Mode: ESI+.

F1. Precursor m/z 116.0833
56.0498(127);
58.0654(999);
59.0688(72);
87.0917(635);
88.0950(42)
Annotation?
By mass alone: 58.0654 C3H8N+, 56.0498 C3H6N+. Retention time: 7.5 min.

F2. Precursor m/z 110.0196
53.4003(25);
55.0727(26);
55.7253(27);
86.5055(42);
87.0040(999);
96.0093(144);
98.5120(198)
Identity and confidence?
Reads as magnesium adduct ion (MgC2H4N3O+). This scan alone may not settle the call. Retention time: 7.5 min.

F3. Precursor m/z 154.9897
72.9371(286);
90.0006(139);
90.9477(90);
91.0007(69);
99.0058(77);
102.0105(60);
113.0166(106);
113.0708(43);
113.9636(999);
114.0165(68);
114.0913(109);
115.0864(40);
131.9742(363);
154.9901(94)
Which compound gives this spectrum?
Reads as iron adduct ion (FeC4H7N2O+). Retention time: 7.5 min.

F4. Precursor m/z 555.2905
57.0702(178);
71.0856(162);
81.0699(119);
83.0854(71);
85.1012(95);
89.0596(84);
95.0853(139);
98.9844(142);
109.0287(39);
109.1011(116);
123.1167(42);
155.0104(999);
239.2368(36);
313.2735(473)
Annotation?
Assigned ions: 313.2735 C19H37O3+, 155.0104 C3H8O5P+, 57.0702 C4H9+. Probably LPI 16:0, C25H49O12P, as [M+H-H2O]+. Retention time: 7.5 min.

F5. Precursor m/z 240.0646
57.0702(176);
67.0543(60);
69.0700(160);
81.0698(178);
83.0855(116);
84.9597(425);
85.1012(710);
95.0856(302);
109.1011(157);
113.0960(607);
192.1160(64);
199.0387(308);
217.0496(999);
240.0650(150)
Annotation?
Reads as calcium adduct ion (CaC8H14N3O3+). This scan alone may not settle the call. Retention time: 7.5 min.

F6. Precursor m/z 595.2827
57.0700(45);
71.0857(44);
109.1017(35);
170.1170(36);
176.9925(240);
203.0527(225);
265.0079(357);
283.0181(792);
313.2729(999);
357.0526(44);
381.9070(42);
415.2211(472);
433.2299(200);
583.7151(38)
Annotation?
Neutral losses: C6H12O6 to 415.2211. Probably LPI 16:0, C25H49O12P, as [M+Na]+. Retention time: 7.5 min.

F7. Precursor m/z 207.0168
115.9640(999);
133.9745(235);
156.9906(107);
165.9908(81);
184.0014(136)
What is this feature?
Likely inorganic or metal-containing ion. Retention time: 7.5 min.

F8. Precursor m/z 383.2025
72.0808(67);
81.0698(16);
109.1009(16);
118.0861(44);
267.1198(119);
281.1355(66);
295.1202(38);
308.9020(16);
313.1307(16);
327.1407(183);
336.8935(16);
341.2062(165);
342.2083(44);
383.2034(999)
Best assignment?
Neutral losses: C4H8 to 327.1407. Main product ions: 327.1407 C14H24NaO7+, 267.1198 C12H20NaO5+. Tentatively Tributyl citrate, CCCCOC(=O)CC(O)(CC(=O)OCCCC)C(=O)OCCCC (C18H32O7, [M+Na]+). Class: Carboxylic acids and derivatives. Retention time: 7.5 min.
Ranked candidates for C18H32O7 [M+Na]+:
- Tributyl citrate, CCCCOC(=O)CC(O)(CC(=O)OCCCC)C(=O)OCCCC 0.70
- tris(2-methylpropyl) 2-hydroxypropane-1,2,3-tricarboxylate, CC(C)COC(=O)CC(O)(CC(=O)OCC(C)C)C(=O)OCC(C)C 0.12
- other 0.18

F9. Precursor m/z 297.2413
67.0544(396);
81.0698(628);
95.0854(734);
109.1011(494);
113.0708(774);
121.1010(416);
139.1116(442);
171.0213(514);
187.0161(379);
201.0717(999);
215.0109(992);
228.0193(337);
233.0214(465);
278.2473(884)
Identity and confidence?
Fragments: 109.1011 C8H13+, 95.0854 C7H11+, 81.0698 C6H9+. The ion is C18H33O3+. Much of the strong signal is not assigned to this ion. Retention time: 7.5 min.

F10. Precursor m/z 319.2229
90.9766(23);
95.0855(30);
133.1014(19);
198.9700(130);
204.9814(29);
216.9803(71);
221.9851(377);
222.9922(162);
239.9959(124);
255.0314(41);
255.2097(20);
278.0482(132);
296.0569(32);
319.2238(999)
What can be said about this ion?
The ion is C18H32NaO3+. Another ion of the same compound would help confirm this. Retention time: 7.6 min.

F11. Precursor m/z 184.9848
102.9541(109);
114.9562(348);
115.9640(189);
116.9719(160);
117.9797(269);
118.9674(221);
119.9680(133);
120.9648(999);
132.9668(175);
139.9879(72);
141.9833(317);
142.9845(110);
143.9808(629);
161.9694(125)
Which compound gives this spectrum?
Likely inorganic or metal-containing ion. Retention time: 7.6 min.

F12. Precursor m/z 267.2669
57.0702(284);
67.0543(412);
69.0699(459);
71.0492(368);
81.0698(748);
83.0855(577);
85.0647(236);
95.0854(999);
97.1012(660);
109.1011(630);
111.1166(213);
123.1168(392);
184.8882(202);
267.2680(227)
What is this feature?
A weak lead: FOH 18:2, C18H34O, [M+H]+. Retention time: 7.6 min.

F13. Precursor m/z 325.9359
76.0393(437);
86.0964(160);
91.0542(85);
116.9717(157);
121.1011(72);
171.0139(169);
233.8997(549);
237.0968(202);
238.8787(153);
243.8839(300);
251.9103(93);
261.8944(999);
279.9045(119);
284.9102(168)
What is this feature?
Likely inorganic or metal-containing ion. This scan alone may not settle the call. Retention time: 7.6 min.

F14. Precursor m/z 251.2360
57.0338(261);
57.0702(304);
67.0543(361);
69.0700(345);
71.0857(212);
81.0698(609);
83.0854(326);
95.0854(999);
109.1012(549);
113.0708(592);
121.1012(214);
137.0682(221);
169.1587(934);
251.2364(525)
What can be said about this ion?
Likely formula C17H30O ([M+H]+, ion C17H31O+). Class: Organooxygen compounds. Retention time: 7.6 min.
Ranked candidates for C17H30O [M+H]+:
- CCCCCCCCC(=O)C=CC1CCCCC1 (in silico) 0.11
- other 0.89

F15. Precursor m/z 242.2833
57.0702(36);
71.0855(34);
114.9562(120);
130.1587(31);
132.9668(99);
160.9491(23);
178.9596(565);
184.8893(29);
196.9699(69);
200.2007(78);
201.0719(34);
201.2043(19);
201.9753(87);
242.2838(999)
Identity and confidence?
By mass alone: 130.1587 C8H20N+, 71.0855 C5H11+, 57.0702 C4H9+. Retention time: 7.6 min.

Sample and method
Species: Varecia variegata
Acquired on: Q Exactive
Extract: 50% methanol
Method: LC-MS/MS, Q Exactive, DDA
Material: feces
Title: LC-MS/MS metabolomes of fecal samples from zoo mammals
